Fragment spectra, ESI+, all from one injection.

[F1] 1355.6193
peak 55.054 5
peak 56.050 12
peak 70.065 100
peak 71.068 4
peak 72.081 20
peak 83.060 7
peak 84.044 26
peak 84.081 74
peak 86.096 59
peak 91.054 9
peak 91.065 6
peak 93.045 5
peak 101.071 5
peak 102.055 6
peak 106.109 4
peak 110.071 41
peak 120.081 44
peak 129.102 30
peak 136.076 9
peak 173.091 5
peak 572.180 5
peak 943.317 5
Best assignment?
Low-mass fragments fit 86.096 C5H12N+, 84.081 C5H10N+, 70.065 C4H8N+. Commonly read as 86.096 (leucine or isoleucine immonium), 84.081 (lysine or pipecolate immonium), 70.065 (proline immonium), though other structures fit. Eluted at 293 s.

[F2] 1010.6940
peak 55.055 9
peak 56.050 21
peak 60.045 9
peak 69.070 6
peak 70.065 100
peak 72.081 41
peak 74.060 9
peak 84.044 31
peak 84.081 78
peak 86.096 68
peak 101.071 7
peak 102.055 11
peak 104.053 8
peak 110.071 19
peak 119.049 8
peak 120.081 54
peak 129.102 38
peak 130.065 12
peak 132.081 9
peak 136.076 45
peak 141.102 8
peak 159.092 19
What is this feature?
Low-mass fragments fit 86.096 C5H12N+, 84.081 C5H10N+, 70.065 C4H8N+. Commonly read as 86.096 (leucine or isoleucine immonium), 84.081 (lysine or pipecolate immonium), 70.065 (proline immonium), though other structures fit. Eluted at 298 s.

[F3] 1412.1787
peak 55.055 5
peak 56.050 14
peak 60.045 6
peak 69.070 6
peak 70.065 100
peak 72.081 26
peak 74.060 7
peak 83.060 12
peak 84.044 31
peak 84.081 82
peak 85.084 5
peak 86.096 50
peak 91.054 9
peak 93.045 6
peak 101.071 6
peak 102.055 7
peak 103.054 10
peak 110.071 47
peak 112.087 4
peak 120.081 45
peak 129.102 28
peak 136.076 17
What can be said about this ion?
Low-mass fragments fit 86.096 C5H12N+, 84.081 C5H10N+, 70.065 C4H8N+. Commonly read as 86.096 (leucine or isoleucine immonium), 84.081 (lysine or pipecolate immonium), 70.065 (proline immonium), though other structures fit. Eluted at 293 s.

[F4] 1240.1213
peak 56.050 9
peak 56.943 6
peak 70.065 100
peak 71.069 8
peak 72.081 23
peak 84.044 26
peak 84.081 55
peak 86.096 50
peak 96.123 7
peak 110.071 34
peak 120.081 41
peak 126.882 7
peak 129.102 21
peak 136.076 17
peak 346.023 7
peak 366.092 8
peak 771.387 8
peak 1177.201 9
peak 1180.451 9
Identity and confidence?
Low-mass fragments fit 86.096 C5H12N+, 84.081 C5H10N+, 70.065 C4H8N+. Commonly read as 86.096 (leucine or isoleucine immonium), 84.081 (lysine or pipecolate immonium), 70.065 (proline immonium), though other structures fit. Eluted at 297 s.

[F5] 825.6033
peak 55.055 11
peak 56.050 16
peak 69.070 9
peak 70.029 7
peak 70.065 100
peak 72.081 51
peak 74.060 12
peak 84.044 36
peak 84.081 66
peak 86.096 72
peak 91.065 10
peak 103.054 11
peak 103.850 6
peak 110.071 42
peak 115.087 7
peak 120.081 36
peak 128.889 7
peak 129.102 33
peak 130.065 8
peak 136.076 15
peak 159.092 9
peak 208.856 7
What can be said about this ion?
Low-mass fragments fit 86.096 C5H12N+, 84.081 C5H10N+, 70.065 C4H8N+. Commonly read as 86.096 (leucine or isoleucine immonium), 84.081 (lysine or pipecolate immonium), 70.065 (proline immonium), though other structures fit. Eluted at 312 s.

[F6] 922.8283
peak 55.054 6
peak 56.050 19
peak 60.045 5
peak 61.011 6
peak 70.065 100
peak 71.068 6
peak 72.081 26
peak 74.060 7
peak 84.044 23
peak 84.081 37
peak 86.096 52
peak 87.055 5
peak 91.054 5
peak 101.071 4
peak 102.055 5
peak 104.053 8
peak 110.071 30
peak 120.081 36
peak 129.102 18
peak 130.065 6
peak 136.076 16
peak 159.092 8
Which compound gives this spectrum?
Low-mass fragments fit 86.096 C5H12N+, 84.081 C5H10N+, 70.065 C4H8N+. Commonly read as 86.096 (leucine or isoleucine immonium), 84.081 (lysine or pipecolate immonium), 70.065 (proline immonium), though other structures fit. Eluted at 299 s.

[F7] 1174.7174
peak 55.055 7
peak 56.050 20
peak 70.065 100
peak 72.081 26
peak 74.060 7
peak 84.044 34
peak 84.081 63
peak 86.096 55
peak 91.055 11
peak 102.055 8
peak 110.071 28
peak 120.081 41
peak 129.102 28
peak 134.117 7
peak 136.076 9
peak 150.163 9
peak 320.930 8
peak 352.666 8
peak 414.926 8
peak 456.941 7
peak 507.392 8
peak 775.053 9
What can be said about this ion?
Low-mass fragments fit 86.096 C5H12N+, 84.081 C5H10N+, 70.065 C4H8N+. Commonly read as 86.096 (leucine or isoleucine immonium), 84.081 (lysine or pipecolate immonium), 70.065 (proline immonium), though other structures fit. Eluted at 293 s.

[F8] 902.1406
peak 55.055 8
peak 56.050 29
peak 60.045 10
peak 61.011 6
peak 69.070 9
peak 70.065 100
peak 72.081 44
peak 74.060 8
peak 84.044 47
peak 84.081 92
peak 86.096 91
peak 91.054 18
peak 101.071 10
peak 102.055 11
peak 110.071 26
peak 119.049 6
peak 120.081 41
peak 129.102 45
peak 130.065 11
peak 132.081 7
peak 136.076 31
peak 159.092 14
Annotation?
Low-mass fragments fit 86.096 C5H12N+, 84.081 C5H10N+, 70.065 C4H8N+. Commonly read as 86.096 (leucine or isoleucine immonium), 84.081 (lysine or pipecolate immonium), 70.065 (proline immonium), though other structures fit. Eluted at 303 s.

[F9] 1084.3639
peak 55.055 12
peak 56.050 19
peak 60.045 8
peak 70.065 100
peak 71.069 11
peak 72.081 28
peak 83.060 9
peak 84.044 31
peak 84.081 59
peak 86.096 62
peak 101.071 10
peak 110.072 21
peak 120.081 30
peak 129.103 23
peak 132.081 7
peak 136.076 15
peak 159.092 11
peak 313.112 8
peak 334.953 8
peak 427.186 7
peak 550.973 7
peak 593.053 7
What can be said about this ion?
Low-mass fragments fit 86.096 C5H12N+, 84.081 C5H10N+, 70.065 C4H8N+. Commonly read as 86.096 (leucine or isoleucine immonium), 84.081 (lysine or pipecolate immonium), 70.065 (proline immonium), though other structures fit. Eluted at 301 s.

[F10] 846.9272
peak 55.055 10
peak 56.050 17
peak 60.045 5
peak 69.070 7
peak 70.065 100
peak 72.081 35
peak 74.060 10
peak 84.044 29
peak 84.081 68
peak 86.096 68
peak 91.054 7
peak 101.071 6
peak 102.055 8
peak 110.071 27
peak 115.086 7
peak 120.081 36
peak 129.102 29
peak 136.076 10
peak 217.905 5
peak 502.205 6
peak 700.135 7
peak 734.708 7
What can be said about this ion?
Low-mass fragments fit 86.096 C5H12N+, 84.081 C5H10N+, 70.065 C4H8N+. Commonly read as 86.096 (leucine or isoleucine immonium), 84.081 (lysine or pipecolate immonium), 70.065 (proline immonium), though other structures fit. Eluted at 307 s.

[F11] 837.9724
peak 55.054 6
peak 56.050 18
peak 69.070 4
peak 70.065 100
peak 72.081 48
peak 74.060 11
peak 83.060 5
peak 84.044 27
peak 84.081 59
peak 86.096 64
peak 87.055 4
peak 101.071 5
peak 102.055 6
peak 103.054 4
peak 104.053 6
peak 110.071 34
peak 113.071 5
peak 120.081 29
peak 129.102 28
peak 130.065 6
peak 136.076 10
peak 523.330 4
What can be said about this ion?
Low-mass fragments fit 86.096 C5H12N+, 84.081 C5H10N+, 70.065 C4H8N+. Commonly read as 86.096 (leucine or isoleucine immonium), 84.081 (lysine or pipecolate immonium), 70.065 (proline immonium), though other structures fit. Eluted at 307 s.

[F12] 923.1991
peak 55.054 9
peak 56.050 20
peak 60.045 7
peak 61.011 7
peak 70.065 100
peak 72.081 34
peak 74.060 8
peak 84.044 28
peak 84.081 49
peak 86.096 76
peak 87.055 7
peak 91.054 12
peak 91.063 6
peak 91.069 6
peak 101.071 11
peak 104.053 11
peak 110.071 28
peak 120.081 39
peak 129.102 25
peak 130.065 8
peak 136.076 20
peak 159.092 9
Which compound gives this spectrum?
Low-mass fragments fit 86.096 C5H12N+, 84.081 C5H10N+, 70.065 C4H8N+. Commonly read as 86.096 (leucine or isoleucine immonium), 84.081 (lysine or pipecolate immonium), 70.065 (proline immonium), though other structures fit. Eluted at 300 s.

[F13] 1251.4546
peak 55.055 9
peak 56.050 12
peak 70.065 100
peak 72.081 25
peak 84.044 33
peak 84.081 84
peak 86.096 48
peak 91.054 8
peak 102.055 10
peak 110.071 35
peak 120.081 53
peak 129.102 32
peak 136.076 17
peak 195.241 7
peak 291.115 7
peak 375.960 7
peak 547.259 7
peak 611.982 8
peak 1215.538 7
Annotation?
Low-mass fragments fit 120.081 C8H10N+, 84.081 C5H10N+, 70.065 C4H8N+. Commonly read as 120.081 (phenylalanine immonium), 84.081 (lysine or pipecolate immonium), 70.065 (proline immonium), though other structures fit. Eluted at 296 s.

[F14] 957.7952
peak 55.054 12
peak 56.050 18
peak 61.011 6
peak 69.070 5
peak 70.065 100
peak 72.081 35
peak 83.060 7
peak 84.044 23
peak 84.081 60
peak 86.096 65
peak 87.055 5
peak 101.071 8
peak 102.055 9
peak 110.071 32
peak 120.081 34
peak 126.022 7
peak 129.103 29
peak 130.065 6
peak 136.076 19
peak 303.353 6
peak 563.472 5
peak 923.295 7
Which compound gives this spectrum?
Low-mass fragments fit 86.096 C5H12N+, 84.081 C5H10N+, 70.065 C4H8N+. Commonly read as 86.096 (leucine or isoleucine immonium), 84.081 (lysine or pipecolate immonium), 70.065 (proline immonium), though other structures fit. Eluted at 310 s.

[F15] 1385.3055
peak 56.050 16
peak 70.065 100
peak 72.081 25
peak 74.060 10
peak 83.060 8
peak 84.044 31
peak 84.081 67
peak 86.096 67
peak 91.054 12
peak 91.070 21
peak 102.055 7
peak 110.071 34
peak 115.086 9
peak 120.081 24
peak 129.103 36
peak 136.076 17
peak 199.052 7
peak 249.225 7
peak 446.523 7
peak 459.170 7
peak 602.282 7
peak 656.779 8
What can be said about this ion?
Low-mass fragments fit 86.096 C5H12N+, 84.081 C5H10N+, 70.065 C4H8N+. Commonly read as 86.096 (leucine or isoleucine immonium), 84.081 (lysine or pipecolate immonium), 70.065 (proline immonium), though other structures fit. Eluted at 295 s.

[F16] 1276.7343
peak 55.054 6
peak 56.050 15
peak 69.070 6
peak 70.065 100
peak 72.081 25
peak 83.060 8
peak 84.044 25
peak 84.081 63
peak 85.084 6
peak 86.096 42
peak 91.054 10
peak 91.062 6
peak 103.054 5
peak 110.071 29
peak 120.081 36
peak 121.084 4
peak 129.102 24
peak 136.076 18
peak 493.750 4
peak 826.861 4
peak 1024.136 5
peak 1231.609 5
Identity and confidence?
Low-mass fragments fit 86.096 C5H12N+, 84.081 C5H10N+, 70.065 C4H8N+. Commonly read as 86.096 (leucine or isoleucine immonium), 84.081 (lysine or pipecolate immonium), 70.065 (proline immonium), though other structures fit. Eluted at 294 s.

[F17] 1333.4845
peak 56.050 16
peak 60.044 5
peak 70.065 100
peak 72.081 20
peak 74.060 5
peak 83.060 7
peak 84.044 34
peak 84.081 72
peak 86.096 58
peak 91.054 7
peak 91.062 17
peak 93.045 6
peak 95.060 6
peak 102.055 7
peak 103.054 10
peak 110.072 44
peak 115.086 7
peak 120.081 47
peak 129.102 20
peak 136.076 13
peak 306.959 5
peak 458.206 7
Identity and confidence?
Low-mass fragments fit 86.096 C5H12N+, 84.081 C5H10N+, 70.065 C4H8N+. Commonly read as 86.096 (leucine or isoleucine immonium), 84.081 (lysine or pipecolate immonium), 70.065 (proline immonium), though other structures fit. Eluted at 293 s.

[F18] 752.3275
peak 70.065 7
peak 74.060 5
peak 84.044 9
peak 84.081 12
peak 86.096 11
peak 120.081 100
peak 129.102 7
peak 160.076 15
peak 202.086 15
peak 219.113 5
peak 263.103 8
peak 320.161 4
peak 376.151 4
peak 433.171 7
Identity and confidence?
Likely formula C36H45N7O11 ([M+H]+, ion C36H46N7O11+). Class: Polypeptides. Eluted at 311 s.

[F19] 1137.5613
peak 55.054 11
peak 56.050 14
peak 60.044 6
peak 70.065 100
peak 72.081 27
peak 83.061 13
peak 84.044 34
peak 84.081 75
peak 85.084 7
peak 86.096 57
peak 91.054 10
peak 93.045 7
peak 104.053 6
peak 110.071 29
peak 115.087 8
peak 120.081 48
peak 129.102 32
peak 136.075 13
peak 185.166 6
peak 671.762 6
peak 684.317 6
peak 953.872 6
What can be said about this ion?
Best ion formula, uncertain: C56H78N10NaO14+. This ion alone may not settle the call. Eluted at 294 s.

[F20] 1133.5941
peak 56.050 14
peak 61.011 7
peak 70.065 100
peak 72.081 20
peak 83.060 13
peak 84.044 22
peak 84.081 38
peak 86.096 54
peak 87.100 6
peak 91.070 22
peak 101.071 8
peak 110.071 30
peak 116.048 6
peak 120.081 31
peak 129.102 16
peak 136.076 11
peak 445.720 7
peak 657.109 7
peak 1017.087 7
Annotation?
Low-mass fragments fit 86.096 C5H12N+, 84.081 C5H10N+, 70.065 C4H8N+. Commonly read as 86.096 (leucine or isoleucine immonium), 84.081 (lysine or pipecolate immonium), 70.065 (proline immonium), though other structures fit. Eluted at 298 s.

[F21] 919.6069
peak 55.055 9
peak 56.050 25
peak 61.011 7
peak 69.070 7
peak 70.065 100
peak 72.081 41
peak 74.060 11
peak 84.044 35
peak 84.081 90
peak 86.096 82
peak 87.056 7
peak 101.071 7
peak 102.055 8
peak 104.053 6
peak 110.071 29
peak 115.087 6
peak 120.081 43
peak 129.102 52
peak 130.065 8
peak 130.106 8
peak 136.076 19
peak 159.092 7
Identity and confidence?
Low-mass fragments fit 86.096 C5H12N+, 84.081 C5H10N+, 70.065 C4H8N+. Commonly read as 86.096 (leucine or isoleucine immonium), 84.081 (lysine or pipecolate immonium), 70.065 (proline immonium), though other structures fit. Eluted at 312 s.

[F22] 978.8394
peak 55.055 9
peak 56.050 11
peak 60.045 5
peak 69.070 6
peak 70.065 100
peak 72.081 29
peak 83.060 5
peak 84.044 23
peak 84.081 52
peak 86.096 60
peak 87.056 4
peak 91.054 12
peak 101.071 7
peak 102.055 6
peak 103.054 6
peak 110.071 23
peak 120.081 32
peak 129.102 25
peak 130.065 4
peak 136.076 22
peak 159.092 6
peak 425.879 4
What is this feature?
Low-mass fragments fit 86.096 C5H12N+, 84.081 C5H10N+, 70.065 C4H8N+. Commonly read as 86.096 (leucine or isoleucine immonium), 84.081 (lysine or pipecolate immonium), 70.065 (proline immonium), though other structures fit. Eluted at 300 s.

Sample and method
Species: Mus musculus
Acquired on: Q Exactive
Extract: 70% methanol
Material: ileum
Title: BAAT knockout mouse metabolome
MassIVE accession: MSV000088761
